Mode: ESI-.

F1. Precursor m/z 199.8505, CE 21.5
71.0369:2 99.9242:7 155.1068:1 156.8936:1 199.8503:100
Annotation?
Likely inorganic or metal-containing ion. Estimated probability 0.65. Retention time: 8.5 min.

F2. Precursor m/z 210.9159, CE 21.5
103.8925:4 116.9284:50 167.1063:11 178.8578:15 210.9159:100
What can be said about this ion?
Likely inorganic or metal-containing ion. This scan alone may not settle the call. Estimated probability 0.78. Retention time: 8.6 min.

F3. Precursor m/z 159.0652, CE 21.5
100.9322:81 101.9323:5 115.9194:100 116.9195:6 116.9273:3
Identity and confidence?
Likely inorganic or metal-containing ion. Estimated probability 0.80. The spectrum may be mixed. Retention time: 8.5 min.

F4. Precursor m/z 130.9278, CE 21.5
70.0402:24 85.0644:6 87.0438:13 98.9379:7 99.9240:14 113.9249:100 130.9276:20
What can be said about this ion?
Likely inorganic or metal-containing ion. Estimated probability 0.80. Retention time: 8.6 min.

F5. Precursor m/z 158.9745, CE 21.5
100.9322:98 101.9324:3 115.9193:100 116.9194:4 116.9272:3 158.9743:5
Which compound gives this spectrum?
Likely inorganic or metal-containing ion. Estimated probability 0.80. Retention time: 8.5 min.

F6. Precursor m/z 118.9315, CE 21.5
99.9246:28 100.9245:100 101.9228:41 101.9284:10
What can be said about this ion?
Likely inorganic or metal-containing ion. Estimated probability 0.80. The spectrum may be mixed. Retention time: 8.6 min.

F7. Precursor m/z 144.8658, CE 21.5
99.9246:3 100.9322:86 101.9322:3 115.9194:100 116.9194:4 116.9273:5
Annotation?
Likely inorganic or metal-containing ion. Estimated probability 0.80. The spectrum may be mixed. Retention time: 8.6 min.

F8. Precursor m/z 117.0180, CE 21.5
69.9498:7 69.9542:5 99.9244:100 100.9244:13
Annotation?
Likely inorganic or metal-containing ion. Estimated probability 0.80. The spectrum may be mixed. Retention time: 8.6 min.

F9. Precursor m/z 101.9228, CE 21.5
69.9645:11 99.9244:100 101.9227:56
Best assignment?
Likely inorganic or metal-containing ion. This scan alone may not settle the call. Estimated probability 0.78. The spectrum may be mixed. Retention time: 8.6 min.

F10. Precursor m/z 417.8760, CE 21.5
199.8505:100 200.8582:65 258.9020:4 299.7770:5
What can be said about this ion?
Likely inorganic or metal-containing ion. Estimated probability 0.80. Retention time: 8.6 min.

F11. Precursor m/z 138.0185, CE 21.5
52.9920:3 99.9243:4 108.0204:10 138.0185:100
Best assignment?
Likely inorganic or metal-containing ion. This scan alone may not settle the call. Estimated probability 0.78. Retention time: 8.6 min.

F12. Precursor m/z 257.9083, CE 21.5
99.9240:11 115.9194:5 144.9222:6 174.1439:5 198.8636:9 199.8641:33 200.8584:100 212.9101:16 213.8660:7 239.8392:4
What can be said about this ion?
Likely inorganic or metal-containing ion. This scan alone may not settle the call. Estimated probability 0.78. Retention time: 8.5 min.

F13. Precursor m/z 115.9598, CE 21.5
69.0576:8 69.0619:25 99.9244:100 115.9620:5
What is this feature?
Likely inorganic or metal-containing ion. This scan alone may not settle the call. Estimated probability 0.78. The spectrum may be mixed. Retention time: 8.6 min.

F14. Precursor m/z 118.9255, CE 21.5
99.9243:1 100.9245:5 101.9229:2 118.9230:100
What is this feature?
Likely inorganic or metal-containing ion. Estimated probability 0.80. Retention time: 8.6 min.

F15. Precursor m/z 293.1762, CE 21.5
71.0121:7 80.0656:5 134.8926:5 200.8580:18 219.2652:9 220.1465:6 221.1545:76[C14H21O2- loss of C3H4O2] 236.1052:100[C13H16O4-•] 260.8786:5 293.1764:58[precursor]
Best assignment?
Likely formula C17H26O4 ([M-H]-, ion C17H25O4-). This scan alone may not settle the call. Estimated probability 0.90. Retention time: 8.5 min.

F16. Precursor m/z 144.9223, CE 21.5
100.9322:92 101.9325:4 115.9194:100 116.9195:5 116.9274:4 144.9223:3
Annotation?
Likely inorganic or metal-containing ion. Estimated probability 0.80. Retention time: 8.5 min.

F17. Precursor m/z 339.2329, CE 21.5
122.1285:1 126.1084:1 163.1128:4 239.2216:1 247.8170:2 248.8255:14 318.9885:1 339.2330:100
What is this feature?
Ion formula C23H31O2-; adduct and structure open. Retention time: 8.5 min.

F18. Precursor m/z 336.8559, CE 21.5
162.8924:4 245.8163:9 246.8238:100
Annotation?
Likely inorganic or metal-containing ion. Estimated probability 0.80. Retention time: 8.5 min.

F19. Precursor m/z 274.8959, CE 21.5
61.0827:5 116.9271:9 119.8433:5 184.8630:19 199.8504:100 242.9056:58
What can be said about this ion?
Likely inorganic or metal-containing ion. Estimated probability 0.80. Retention time: 8.5 min.

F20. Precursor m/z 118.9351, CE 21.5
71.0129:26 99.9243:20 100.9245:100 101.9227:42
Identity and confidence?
Likely inorganic or metal-containing ion. This scan alone may not settle the call. Estimated probability 0.78. The spectrum may be mixed. Retention time: 8.6 min.

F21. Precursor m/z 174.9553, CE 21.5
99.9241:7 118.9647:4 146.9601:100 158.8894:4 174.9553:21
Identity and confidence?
Likely inorganic or metal-containing ion. Estimated probability 0.80. Retention time: 8.5 min.

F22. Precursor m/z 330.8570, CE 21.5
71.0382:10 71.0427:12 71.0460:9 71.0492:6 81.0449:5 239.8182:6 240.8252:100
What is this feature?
Likely inorganic or metal-containing ion. Estimated probability 0.80. Retention time: 8.6 min.

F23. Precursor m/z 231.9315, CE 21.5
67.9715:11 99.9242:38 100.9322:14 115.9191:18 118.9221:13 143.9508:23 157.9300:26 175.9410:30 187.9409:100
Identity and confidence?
Likely inorganic or metal-containing ion. Estimated probability 0.80. Retention time: 8.6 min.

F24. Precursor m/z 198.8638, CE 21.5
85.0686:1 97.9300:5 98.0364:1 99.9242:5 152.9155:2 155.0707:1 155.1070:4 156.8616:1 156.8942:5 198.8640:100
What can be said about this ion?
Likely inorganic or metal-containing ion. Estimated probability 0.80. Retention time: 8.5 min.

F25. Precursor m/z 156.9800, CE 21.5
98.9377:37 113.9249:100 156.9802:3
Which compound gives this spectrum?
Likely inorganic or metal-containing ion. Estimated probability 0.80. Retention time: 8.5 min.

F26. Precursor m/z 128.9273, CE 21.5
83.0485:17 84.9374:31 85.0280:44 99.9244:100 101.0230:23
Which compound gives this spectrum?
Likely inorganic or metal-containing ion. This scan alone may not settle the call. Estimated probability 0.78. The spectrum may be mixed. Retention time: 8.5 min.

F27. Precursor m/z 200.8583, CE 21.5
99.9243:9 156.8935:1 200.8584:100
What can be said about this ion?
Likely inorganic or metal-containing ion. This scan alone may not settle the call. Estimated probability 0.78. Retention time: 8.5 min.

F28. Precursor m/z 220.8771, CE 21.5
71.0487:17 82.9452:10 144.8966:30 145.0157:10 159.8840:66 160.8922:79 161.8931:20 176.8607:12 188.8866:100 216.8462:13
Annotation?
Likely inorganic or metal-containing ion. Estimated probability 0.80. Retention time: 8.5 min.

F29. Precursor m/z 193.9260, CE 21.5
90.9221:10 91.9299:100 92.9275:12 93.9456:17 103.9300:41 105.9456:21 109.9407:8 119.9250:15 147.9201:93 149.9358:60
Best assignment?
Likely inorganic or metal-containing ion. Estimated probability 0.80. Retention time: 8.5 min.

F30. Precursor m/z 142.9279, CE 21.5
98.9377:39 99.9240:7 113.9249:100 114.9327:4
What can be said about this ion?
Likely inorganic or metal-containing ion. Estimated probability 0.80. Retention time: 8.6 min.

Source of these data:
Organism: Solanum lycopersicum
Instrument: Thermo Q Exactive Plus Orbitrap
Study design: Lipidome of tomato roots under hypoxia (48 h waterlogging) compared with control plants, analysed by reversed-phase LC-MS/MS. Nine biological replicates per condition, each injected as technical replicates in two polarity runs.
Sample metadata: strain: Moneymaker; extract: isopropanol/chloroform/methanol lipid extraction; method: C30 reversed phase, negative mode; treatment: control (no waterlogging); material: roots
Study: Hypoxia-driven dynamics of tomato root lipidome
